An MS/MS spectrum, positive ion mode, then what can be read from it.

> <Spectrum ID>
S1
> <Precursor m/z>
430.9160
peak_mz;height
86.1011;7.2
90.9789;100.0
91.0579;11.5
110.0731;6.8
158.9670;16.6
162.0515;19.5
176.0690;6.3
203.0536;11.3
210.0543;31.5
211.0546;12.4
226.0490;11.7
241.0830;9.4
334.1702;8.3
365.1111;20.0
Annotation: Probably not a sample metabolite as such: salt cluster ion, C6H6O12Na7+. A better scan would help confirm this. Estimated probability 0.83. It comes off at 0.8 min.

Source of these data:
Acquired on: Xevo G2 Q-Tof
Preparation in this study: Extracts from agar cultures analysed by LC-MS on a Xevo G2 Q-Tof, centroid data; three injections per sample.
Run type: medium control
Medium: LB
Data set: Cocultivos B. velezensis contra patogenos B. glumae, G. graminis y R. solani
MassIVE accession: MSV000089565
